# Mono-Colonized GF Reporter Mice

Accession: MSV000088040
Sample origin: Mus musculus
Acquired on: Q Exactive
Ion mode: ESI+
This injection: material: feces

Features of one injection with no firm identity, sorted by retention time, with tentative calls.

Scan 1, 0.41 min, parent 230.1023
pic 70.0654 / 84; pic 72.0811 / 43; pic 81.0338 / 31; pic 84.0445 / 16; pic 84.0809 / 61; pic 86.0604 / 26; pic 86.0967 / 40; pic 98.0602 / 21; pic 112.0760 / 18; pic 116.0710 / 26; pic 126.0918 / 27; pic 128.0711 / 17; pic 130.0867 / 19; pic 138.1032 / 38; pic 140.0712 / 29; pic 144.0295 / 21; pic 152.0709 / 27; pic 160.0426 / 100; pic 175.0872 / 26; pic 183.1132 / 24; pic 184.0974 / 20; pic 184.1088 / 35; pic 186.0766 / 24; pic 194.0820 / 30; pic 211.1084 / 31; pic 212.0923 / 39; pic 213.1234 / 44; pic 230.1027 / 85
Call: Precursor loses H2O to 212.0923, 2 H2O to 194.0820, CH2O2 to 184.0974, C5H8O4 to 98.0602. Peaks explained: 86.0967 C5H12N+, 84.0809 C5H10N+, 72.0811 C4H10N+, 70.0654 C4H8N+. Tentative composition C10H16NO5+.

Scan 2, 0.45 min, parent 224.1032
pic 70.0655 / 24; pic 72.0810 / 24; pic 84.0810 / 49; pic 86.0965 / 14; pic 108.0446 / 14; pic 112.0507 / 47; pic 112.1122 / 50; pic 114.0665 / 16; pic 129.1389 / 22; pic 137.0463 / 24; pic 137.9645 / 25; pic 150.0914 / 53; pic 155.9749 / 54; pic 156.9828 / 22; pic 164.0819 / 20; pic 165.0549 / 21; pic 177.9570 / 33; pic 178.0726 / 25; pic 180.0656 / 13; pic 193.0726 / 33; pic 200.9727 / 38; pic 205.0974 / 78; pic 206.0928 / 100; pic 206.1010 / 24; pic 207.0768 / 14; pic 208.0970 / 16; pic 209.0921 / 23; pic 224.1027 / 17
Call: Precursor loses NH3 to 207.0768, H2O to 206.0928, C2H4O2 to 164.0819. Assigned ions: 206.0928 C10H12N3O2+, 150.0914 C9H12NO+. Tentative composition C10H14N3O3+.

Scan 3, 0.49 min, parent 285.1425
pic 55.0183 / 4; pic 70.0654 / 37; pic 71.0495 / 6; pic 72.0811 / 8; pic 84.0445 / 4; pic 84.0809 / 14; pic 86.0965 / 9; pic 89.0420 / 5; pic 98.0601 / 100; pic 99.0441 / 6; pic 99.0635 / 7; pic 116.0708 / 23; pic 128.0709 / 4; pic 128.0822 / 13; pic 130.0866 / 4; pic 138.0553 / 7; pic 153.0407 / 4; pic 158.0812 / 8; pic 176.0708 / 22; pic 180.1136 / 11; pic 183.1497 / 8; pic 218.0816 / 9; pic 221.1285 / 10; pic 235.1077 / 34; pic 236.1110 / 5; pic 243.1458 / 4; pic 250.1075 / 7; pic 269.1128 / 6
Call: Tentative composition C11H22N2NaO5+. This ion alone may not settle the call.

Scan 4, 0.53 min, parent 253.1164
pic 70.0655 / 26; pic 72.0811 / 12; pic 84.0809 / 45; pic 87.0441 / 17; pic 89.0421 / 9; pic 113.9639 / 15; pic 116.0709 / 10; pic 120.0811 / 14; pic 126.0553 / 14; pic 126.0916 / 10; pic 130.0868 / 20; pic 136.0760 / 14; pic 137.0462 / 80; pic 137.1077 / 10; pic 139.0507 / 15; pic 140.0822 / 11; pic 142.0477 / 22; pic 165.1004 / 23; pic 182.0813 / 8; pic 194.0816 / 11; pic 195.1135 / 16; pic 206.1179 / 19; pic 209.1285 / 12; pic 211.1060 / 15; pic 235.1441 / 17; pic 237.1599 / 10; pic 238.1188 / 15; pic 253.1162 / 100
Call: Precursor loses C2H2O to 211.1060. The ion is C10H18N2NaO4+. Likely class: Carboxylic acids and derivatives. This ion alone may not settle the call.

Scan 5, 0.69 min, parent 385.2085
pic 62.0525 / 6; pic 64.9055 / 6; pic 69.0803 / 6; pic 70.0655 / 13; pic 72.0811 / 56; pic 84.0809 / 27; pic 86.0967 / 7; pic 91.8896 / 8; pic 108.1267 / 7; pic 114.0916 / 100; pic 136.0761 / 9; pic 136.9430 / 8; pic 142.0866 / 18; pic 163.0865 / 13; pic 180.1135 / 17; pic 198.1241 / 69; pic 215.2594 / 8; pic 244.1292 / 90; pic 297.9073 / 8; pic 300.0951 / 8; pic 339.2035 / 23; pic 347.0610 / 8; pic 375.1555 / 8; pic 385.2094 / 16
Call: Precursor loses CH2O2 to 339.2035. Formula candidates: C17H29N4O6+ (score 0.74, explains 75%). Top candidate: [M+H]+ of C17H28N4O6. If C17H29N4O6+: fragment formulas: 244.1292 C10H18N3O4+, 198.1241 C9H16N3O2+, 114.0916 C6H12NO+, 72.0811 C4H10N+. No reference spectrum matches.

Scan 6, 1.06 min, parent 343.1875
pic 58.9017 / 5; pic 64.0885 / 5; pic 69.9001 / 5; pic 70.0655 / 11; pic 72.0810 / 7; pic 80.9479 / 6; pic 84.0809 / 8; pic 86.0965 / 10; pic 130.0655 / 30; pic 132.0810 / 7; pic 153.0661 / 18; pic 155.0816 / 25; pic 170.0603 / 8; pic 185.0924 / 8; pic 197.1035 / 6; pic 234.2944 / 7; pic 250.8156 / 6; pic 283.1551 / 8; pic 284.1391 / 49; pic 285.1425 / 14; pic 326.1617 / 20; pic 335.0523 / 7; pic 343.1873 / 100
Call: Precursor loses NH3 to 326.1617. Fragments: 326.1617 C17H20N5O2+, 284.1391 C16H18N3O2+, 155.0816 C7H11N2O2+, 153.0661 C7H9N2O2+, 130.0655 C9H8N+, 70.0655 C4H8N+. Tentatively NC(N)=NCCCC1NC(=O)C(Cc2c[nH]c3ccccc23)NC1=O or a related isomer (C17H22N6O2, [M+H]+). Likely class: Indoles and derivatives.
Possible structures for C17H22N6O2 [M+H]+ (probability): NC(N)=NCCCC1NC(=O)C(Cc2c[nH]c3ccccc23)NC1=O: 0.53; not listed: 0.47

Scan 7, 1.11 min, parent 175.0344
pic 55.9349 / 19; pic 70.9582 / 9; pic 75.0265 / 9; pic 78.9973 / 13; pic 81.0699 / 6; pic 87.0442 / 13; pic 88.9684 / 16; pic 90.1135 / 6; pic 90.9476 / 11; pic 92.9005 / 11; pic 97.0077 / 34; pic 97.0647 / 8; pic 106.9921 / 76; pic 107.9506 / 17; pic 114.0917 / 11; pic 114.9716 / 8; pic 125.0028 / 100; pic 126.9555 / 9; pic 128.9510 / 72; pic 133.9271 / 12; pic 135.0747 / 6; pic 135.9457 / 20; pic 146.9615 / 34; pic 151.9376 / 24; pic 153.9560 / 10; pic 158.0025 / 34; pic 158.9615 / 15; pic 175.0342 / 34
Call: No confident formula. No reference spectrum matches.

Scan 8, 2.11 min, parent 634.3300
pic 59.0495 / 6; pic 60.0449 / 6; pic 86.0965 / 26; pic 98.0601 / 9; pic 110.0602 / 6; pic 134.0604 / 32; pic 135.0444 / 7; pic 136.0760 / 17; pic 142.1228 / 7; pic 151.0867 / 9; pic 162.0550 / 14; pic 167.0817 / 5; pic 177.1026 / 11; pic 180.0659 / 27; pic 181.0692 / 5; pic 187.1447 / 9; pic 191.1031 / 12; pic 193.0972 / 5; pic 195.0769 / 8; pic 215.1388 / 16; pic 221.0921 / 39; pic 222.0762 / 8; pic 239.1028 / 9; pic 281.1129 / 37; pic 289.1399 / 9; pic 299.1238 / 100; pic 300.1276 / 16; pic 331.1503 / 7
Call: Peaks explained: 299.1238 C13H19N2O6+, 281.1129 C13H17N2O5+, 221.0921 C11H13N2O3+, 180.0659 C9H10NO3+, 134.0604 C8H8NO+, 86.0965 C5H12N+. Tentative composition C27H48N5O12+.

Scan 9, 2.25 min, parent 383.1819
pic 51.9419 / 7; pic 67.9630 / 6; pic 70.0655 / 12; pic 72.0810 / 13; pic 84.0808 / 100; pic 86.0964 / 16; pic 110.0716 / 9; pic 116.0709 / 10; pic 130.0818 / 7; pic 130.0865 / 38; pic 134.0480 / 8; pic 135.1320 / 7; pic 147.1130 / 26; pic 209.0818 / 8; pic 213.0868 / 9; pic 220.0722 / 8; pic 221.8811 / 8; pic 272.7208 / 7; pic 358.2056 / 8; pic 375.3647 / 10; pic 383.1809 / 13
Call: Low-mass fragments fit 147.1130 C6H15N2O2+, 130.0865 C6H12NO2+, 84.0808 C5H10N+. Commonly read as 84.0808 (lysine or pipecolate immonium), though other structures fit. Formula candidates: C18H27N2O7+ (score 0.11, explains 61%). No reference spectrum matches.

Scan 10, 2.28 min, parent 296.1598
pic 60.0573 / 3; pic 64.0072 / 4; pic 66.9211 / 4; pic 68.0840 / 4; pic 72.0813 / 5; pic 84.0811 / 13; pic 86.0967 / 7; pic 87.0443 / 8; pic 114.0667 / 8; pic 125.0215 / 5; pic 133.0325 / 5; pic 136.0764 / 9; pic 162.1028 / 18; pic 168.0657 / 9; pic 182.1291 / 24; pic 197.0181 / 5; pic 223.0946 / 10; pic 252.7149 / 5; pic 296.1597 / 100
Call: Tentative composition C14H22N3O4+. This scan alone may not settle the call.

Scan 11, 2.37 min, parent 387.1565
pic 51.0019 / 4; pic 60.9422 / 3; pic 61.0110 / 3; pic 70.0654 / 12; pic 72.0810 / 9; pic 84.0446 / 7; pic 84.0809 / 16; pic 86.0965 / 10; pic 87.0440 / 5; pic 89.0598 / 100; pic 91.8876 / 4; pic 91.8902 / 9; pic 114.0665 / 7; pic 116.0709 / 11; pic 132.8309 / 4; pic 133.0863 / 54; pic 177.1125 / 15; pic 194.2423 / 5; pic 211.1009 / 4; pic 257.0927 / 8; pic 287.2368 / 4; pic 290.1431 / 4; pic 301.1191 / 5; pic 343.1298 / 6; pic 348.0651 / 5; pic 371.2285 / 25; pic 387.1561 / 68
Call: Low-mass fragments fit 133.0863 C6H13O3+, 89.0598 C4H9O2+, 84.0809 C5H10N+. Commonly read as 133.0863 (polyethylene glycol unit), 89.0598 (polyethylene glycol unit), 84.0809 (lysine or pipecolate immonium), though other structures fit. No confident formula. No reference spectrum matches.

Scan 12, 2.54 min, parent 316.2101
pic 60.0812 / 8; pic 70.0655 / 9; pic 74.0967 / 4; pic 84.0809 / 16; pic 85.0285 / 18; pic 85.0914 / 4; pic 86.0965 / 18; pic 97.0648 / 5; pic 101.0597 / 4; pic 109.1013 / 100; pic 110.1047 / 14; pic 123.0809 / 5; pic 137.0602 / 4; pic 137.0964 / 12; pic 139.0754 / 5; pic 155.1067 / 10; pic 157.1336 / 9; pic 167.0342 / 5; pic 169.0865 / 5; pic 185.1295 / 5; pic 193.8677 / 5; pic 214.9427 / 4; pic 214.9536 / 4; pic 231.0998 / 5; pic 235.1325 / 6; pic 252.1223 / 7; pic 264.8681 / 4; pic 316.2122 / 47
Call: Fragments: 109.1013 C8H13+, 86.0965 C5H12N+, 85.0285 C4H5O2+. A weak lead: CAR 9:1;O, C16H29NO5, [M+H]+.

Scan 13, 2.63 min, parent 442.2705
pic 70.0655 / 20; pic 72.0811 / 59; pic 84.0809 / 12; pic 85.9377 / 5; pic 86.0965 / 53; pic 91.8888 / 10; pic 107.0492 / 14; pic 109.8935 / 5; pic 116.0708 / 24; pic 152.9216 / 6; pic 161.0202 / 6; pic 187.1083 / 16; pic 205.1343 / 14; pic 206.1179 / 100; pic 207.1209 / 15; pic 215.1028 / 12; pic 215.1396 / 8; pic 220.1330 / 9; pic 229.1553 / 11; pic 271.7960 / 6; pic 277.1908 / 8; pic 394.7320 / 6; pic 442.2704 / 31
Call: Peaks explained: 206.1179 C12H16NO2+, 86.0965 C5H12N+, 72.0811 C4H10N+. C25H36N3O4+; most likely C25H35N3O4 as [M+H]+. No structure assigned. Likely class: Phenols.
Possible structures for C25H35N3O4 [M+H]+ (probability): NCCCCN(CCCNC(=O)CCc1ccc(O)cc1)C(=O)CCc1ccc(O)cc1 (in silico): 0.09; O=C(CCc1ccc(O)cc1)NCCCCNCCCNC(=O)CCc1ccc(O)cc1 (in silico): 0.05; not listed: 0.86

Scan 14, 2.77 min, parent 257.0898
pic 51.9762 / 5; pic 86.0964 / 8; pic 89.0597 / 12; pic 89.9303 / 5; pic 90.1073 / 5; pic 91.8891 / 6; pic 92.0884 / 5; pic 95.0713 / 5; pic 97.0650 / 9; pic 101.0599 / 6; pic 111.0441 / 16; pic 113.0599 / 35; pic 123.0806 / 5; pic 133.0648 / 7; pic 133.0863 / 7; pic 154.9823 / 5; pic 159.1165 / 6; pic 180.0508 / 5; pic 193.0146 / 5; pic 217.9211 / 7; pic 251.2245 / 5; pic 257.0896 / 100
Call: Tentatively 4-(2-hydroxyethyl)-6,7-dimethyl-1H-quinoxaline-2,3-dione, Cc1cc2[nH]c(=O)c(=O)n(CCO)c2cc1C (C12H14N2O3, [M+Na]+). This ion alone may not settle the call.

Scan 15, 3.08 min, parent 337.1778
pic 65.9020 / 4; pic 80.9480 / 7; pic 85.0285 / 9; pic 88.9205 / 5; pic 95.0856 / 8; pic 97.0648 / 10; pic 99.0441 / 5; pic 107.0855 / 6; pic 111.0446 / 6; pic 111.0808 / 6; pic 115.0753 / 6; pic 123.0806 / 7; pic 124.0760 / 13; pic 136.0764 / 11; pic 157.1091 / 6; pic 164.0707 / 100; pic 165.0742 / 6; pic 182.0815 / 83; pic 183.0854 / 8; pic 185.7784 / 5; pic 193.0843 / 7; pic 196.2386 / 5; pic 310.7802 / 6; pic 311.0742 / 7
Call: Low-mass fragments fit 136.0764 C8H10NO+, 124.0760 C7H10NO+, 97.0648 C6H9O+. No confident formula. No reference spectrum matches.
